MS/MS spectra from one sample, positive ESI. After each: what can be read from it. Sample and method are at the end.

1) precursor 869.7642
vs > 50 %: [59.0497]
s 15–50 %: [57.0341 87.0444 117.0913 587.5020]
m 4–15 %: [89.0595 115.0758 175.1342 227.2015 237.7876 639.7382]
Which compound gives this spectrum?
Fragments with one fitting formula: 117.0913 C6H13O2+, 115.0758 C6H11O2+, 87.0444 C4H7O2+, 59.0497 C3H7O+, 57.0341 C3H5O+. RT 403 s.

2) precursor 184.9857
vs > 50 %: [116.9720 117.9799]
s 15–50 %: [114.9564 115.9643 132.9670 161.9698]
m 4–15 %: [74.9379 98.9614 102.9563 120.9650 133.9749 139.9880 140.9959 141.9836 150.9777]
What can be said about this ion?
Reads as inorganic or metal-containing ion. Estimated probability 0.80. RT 397 s.

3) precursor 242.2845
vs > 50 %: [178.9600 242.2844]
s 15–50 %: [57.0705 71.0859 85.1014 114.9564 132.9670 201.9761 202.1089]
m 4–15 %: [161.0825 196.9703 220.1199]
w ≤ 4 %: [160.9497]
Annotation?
Fragment formulas: 85.1014 C6H13+, 71.0859 C5H11+, 57.0705 C4H9+. Ion formula C16H36N+; adduct and structure open. Possibly formed in the source. Much of the strong signal is not assigned to this ion. RT 398 s.

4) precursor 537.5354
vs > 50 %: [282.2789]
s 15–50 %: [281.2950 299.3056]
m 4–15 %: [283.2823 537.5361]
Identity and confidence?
Peaks explained: 299.3056 C18H39N2O+, 282.2789 C18H36NO+, 281.2950 C18H37N2+. [M+H]+ of C34H68N2O2; a weak lead is N-[2-(hexadecanoylamino)ethyl]hexadecanamide, CCCCCCCCCCCCCCCC(=O)NCCNC(=O)CCCCCCCCCCCCCCC or something close to it. Likely class: Fatty Acyls. Estimated probability 0.68. RT 401 s.
Candidates for C34H68N2O2 [M+H]+, with the chance of each: N-[2-(hexadecanoylamino)ethyl]hexadecanamide, CCCCCCCCCCCCCCCC(=O)NCCNC(=O)CCCCCCCCCCCCCCC: 68%; none of these: 32%

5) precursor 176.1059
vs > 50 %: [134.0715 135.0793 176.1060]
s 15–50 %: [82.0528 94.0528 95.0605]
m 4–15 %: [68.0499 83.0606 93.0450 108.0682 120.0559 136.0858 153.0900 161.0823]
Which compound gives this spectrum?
Fragments with one fitting formula: 161.0823 C8H9N4+, 134.0715 C7H8N3+, 120.0559 C6H6N3+, 68.0499 C4H6N+. RT 398 s.

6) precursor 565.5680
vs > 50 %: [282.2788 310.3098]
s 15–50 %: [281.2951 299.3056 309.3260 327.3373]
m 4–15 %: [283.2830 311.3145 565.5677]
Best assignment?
Assigned ions: 310.3098 C20H40NO+, 309.3260 C20H41N2+, 282.2788 C18H36NO+. Likely N-[2-(hexadecanoylamino)ethyl]octadecanamide, CCCCCCCCCCCCCCCCCC(=O)NCCNC(=O)CCCCCCCCCCCCCCC or a close isomer (C36H72N2O2, [M+H]+). Likely class: Fatty Acyls. Estimated probability 0.73. RT 399 s.
Candidates for C36H72N2O2 [M+H]+, with the chance of each: N-[2-(hexadecanoylamino)ethyl]octadecanamide, CCCCCCCCCCCCCCCCCC(=O)NCCNC(=O)CCCCCCCCCCCCCCC: 73%; none of these: 27%

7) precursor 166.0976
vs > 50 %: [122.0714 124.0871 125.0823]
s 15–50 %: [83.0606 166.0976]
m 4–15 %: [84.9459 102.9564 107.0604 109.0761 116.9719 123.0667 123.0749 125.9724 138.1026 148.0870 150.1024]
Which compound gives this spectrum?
Mass differences fit H2O to 148.0870, C2H2O to 124.0871. Assigned ions: 148.0870 C8H10N3+, 138.1026 C7H12N3+, 124.0871 C6H10N3+, 122.0714 C6H8N3+, 107.0604 C6H7N2+, 83.0606 C4H7N2+. C8H12N3O+; most likely C8H11N3O as [M+H]+. No structure assigned. Estimated probability 0.86. RT 395 s.
Candidates for C8H11N3O [M+H]+, with the chance of each: N-[(2-methylpyrimidin-4-yl)methyl]acetamide, CC(=O)NCc1ccnc(C)n1: 5%; CC(=O)Cc1cnc(C)nc1N (in silico): 5%; Cc1ncc(CCC=O)c(N)n1 (in silico): 3%; none of these: 87%

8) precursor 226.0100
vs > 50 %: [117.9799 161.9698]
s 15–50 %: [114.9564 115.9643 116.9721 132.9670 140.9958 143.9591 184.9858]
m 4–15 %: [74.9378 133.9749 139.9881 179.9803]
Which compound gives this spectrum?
Reads as inorganic or metal-containing ion. Estimated probability 0.80. RT 401 s.

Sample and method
Organism: Homo sapiens
Instrument: Q Exactive
Study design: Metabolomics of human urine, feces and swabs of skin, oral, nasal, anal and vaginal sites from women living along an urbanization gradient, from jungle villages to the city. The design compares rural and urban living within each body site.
This injection: run type: standard; method: C18 positive ESI, Q Exactive; material: standard mix of compounds
Project: Amerindians UrbanizationGradient
